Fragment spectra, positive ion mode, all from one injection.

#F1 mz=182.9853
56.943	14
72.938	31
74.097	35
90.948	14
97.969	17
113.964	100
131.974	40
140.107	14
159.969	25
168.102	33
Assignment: Reads as inorganic or metal-containing ion. Confidence 0.80. Observed at 1.5 min.

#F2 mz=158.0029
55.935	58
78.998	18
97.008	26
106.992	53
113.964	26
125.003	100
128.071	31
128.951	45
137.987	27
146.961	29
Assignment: No annotation. Observed at 1.5 min.

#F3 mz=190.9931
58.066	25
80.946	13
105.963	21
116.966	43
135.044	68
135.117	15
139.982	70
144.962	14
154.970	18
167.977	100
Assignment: Reads as inorganic or metal-containing ion. Confidence 0.80. Observed at 1.5 min.

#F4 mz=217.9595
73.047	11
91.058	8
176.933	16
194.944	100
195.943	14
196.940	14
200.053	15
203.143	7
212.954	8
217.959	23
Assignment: Reads as inorganic or metal-containing ion. A better scan would help confirm this. Confidence 0.78. Observed at 1.5 min.

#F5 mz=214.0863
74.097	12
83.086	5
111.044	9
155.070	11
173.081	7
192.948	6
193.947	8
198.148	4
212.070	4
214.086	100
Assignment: Tentative composition C13H12NO2+. Observed at 1.5 min.

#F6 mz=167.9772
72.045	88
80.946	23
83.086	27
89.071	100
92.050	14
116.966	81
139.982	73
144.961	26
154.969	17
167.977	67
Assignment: Mass differences fit CO to 139.982. Observed at 1.5 min.

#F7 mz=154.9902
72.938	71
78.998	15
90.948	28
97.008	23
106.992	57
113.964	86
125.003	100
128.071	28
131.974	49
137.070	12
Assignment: Likely iron adduct ion: FeC4H7N2O+. Confidence 0.90. Observed at 1.6 min.

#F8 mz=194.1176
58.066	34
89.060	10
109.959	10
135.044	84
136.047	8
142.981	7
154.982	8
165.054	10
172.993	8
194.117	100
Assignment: Ion C11H16NO2+, likely [M+H]+ of C11H15NO2; structure open. Confidence 0.87. Observed at 1.6 min.
Peak formulas, by exact mass: 58.066: C3H8N+ (C8H8O2 lost); 135.044: C8H7O2+ (C3H9N lost); 194.117: C11H16NO2+ precursor

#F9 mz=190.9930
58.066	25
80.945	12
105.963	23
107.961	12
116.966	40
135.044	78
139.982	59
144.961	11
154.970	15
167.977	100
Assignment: Reads as inorganic or metal-containing ion. Confidence 0.80. Observed at 1.6 min.

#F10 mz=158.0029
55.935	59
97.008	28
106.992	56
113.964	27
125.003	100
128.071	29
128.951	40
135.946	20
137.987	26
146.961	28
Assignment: No annotation. Observed at 1.6 min.

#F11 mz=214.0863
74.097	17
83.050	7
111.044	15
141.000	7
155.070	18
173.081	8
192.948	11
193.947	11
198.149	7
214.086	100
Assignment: Tentative composition C13H12NO2+. Observed at 1.6 min.

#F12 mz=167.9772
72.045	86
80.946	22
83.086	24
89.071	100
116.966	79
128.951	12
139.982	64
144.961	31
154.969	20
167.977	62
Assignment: Mass differences fit CO to 139.982. Observed at 1.6 min.

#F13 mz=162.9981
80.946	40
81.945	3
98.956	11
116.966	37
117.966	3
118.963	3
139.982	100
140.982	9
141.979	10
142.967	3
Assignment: Reads as inorganic or metal-containing ion. Confidence 0.80. Observed at 1.6 min.

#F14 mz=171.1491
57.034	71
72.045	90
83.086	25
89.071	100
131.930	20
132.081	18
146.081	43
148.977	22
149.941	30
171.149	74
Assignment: Ion C9H19N2O+, likely [M+H]+ of C9H18N2O; structure open. Confidence 0.81. Observed at 1.7 min.
Peak formulas, by exact mass: 57.034: C3H5O+ (C6H14N2 lost); 72.045: C3H6NO+ (C6H13N lost); 83.086: C6H11+ (C3H8N2O lost); 89.071: C3H9N2O+ (C6H10 lost); 171.149: C9H19N2O+ precursor

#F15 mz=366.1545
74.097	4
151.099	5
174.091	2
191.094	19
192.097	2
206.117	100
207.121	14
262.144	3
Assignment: Tentative composition C18H24NO7+. Confidence 0.59. Observed at 1.7 min.
Peak formulas, by exact mass: 74.097: C4H12N+; 191.094: C11H13NO2+•; 206.117: C12H16NO2+ (C6H8O5 lost)

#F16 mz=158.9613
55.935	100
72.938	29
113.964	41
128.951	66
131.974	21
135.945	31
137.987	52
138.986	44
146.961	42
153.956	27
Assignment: Reads as inorganic or metal-containing ion. Confidence 0.80. Observed at 1.7 min.

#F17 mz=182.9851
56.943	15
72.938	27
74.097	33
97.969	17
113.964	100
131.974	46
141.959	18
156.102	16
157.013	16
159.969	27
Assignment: Reads as inorganic or metal-containing ion. Confidence 0.80. Observed at 1.7 min.

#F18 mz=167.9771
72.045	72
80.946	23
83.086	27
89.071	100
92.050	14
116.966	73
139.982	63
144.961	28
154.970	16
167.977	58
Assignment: Mass differences fit CO to 139.982. Observed at 1.7 min.

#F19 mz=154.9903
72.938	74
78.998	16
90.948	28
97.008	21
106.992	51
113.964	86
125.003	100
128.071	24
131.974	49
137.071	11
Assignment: Likely iron adduct ion: FeC4H7N2O+. Confidence 0.90. Observed at 1.7 min.

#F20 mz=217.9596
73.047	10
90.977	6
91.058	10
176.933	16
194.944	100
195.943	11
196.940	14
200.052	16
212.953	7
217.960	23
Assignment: Reads as inorganic or metal-containing ion. A better scan would help confirm this. Confidence 0.78. Observed at 1.7 min.

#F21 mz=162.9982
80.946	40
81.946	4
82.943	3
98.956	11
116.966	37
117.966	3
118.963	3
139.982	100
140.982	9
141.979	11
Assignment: Reads as inorganic or metal-containing ion. Confidence 0.80. Observed at 1.7 min.

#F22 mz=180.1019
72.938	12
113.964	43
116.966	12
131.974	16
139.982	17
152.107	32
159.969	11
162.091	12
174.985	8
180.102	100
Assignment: Ion C10H14NO2+, likely [M+H]+ of C10H13NO2; structure open. Observed at 1.7 min.

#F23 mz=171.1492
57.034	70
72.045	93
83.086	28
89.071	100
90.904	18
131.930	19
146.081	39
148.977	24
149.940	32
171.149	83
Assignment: Ion C9H19N2O+, likely [M+H]+ of C9H18N2O; structure open. Confidence 0.81. Observed at 1.8 min.
Peak formulas, by exact mass: 57.034: C3H5O+ (C6H14N2 lost); 72.045: C3H6NO+ (C6H13N lost); 83.086: C6H11+ (C3H8N2O lost); 89.071: C3H9N2O+ (C6H10 lost); 171.149: C9H19N2O+ precursor

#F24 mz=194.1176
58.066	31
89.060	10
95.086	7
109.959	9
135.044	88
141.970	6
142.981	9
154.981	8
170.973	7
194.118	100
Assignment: Tentative composition C11H16NO2+. Confidence 0.66. Observed at 1.8 min.
Candidates for C11H16NO2 [M]+, with the chance of each: (3-carboxyphenyl)methyl-trimethylazanium, C[N+](C)(C)Cc1cccc(C(=O)O)c1 0.47; (4-carboxyphenyl)methyl-trimethylazanium, C[N+](C)(C)Cc1ccc(C(=O)O)cc1 0.05; not listed 0.48
Peak formulas, by exact mass: 58.066: C3H8N+ (C8H8O2 lost); 95.086: C7H11+ (C4H5NO2 lost); 135.044: C8H7O2+ (C3H9N lost); 194.118: C11H16NO2+ precursor

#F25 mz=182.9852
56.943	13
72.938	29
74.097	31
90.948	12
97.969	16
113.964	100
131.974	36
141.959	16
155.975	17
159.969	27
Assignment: Reads as inorganic or metal-containing ion. Confidence 0.80. Observed at 1.8 min.

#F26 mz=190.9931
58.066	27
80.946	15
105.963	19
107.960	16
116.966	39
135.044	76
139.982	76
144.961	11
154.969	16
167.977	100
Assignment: Reads as inorganic or metal-containing ion. Confidence 0.80. Observed at 1.8 min.

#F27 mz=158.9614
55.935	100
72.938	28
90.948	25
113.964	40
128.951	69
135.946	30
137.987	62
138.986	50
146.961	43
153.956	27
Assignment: Reads as inorganic or metal-containing ion. Confidence 0.80. Observed at 1.8 min.

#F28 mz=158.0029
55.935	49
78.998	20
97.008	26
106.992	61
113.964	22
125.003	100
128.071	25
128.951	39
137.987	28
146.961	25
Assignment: Unassigned. Observed at 1.8 min.

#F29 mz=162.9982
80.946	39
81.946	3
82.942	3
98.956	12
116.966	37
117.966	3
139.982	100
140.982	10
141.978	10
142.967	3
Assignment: Reads as inorganic or metal-containing ion. Confidence 0.80. Observed at 1.8 min.

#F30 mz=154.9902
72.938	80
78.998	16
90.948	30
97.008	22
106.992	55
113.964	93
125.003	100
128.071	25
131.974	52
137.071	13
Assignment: Likely iron adduct ion: FeC4H7N2O+. Confidence 0.90. Observed at 1.8 min.

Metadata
Mass spectrometer: Q Exactive HF
Preparation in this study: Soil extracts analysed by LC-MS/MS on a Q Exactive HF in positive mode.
Sample: run type: pooled QC
Dataset: Tuebingen Forest Soil Meta-Metabolome
Repository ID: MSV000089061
